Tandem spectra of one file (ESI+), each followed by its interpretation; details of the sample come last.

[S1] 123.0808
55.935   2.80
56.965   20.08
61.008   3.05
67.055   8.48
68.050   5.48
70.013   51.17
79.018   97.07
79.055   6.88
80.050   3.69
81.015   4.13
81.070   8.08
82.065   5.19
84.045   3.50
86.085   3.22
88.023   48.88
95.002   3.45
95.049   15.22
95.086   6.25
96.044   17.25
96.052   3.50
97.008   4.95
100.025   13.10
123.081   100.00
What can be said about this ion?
C8H11O+; most likely C8H10O as [M+H]+. No structure assigned. Elutes at 1.3 min.

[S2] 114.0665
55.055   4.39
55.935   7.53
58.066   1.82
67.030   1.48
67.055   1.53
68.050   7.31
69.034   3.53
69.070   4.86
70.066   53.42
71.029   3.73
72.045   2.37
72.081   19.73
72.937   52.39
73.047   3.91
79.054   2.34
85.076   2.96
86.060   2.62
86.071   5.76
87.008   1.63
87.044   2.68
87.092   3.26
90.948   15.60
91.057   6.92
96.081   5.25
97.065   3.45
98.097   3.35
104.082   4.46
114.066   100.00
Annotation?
Best ion formula, uncertain: C4H8N3O+. Elutes at 1.3 min.

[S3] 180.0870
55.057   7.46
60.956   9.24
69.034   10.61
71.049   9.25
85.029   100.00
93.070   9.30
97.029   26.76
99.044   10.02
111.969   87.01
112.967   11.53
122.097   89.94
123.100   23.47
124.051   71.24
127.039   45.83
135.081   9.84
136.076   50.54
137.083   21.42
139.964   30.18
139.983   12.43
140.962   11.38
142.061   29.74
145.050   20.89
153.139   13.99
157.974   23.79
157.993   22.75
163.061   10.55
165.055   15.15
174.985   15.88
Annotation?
Best ion formula, uncertain: C6H14NO5+. Some main peaks are unassigned, so the spectrum may be mixed. Elutes at 1.3 min.

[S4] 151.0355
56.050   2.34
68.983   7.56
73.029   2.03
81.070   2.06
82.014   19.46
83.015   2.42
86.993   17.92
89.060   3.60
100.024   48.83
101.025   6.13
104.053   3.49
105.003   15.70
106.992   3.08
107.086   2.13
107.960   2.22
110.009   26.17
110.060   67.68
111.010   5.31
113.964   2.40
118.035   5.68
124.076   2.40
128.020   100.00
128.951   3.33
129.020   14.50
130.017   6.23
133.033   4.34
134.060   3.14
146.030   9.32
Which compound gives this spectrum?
Probably not a sample metabolite as such: magnesium adduct ion, MgC5H7N2O2+. A better scan would help confirm this. Elutes at 1.3 min.

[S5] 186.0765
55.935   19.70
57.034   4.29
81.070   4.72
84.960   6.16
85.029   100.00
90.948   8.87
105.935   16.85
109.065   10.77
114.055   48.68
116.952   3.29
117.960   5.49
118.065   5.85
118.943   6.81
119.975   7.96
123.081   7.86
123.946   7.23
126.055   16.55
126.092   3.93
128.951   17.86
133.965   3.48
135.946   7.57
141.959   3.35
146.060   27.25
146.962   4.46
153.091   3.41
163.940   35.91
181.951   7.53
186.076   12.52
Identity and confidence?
Best ion formula, uncertain: C8H12NO4+. A better scan would help confirm this. Elutes at 1.4 min.
Annotated peaks: 57.034 C3H5O+ loss of C5H7NO3; 81.070 C6H9+ loss of C2H3NO4; 85.029 C4H5O2+ loss of C4H7NO2; 109.065 C7H9O+ loss of CH3NO3; 114.055 C5H8NO2+ loss of C3H4O2; 126.055 C6H8NO2+ loss of C2H4O2; 186.076 precursor

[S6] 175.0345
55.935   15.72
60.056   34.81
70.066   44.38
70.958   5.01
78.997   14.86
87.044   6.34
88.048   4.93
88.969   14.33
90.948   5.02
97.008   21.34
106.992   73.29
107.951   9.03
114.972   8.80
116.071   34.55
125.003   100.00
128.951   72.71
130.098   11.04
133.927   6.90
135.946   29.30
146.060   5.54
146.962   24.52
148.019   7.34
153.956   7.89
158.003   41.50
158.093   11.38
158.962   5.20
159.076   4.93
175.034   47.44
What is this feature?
Not annotated. Elutes at 1.4 min.

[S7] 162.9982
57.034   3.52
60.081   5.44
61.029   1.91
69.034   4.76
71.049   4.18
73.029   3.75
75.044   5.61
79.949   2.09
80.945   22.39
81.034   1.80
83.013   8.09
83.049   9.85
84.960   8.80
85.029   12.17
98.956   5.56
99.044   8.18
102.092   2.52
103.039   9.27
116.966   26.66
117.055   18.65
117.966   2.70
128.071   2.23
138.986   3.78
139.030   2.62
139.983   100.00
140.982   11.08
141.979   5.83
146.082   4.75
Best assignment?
Reads as inorganic or metal-containing ion. A better scan would help confirm this. Elutes at 1.4 min.

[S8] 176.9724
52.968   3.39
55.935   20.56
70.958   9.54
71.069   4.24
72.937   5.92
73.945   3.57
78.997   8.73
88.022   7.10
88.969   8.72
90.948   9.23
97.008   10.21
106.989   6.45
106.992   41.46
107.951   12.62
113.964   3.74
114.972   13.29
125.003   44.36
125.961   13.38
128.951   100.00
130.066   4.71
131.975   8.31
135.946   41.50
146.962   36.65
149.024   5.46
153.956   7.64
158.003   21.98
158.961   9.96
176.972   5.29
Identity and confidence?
Reads as inorganic or metal-containing ion. Elutes at 1.4 min.

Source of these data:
Organism or sample type: Homo sapiens
Acquired on: Q Exactive
Study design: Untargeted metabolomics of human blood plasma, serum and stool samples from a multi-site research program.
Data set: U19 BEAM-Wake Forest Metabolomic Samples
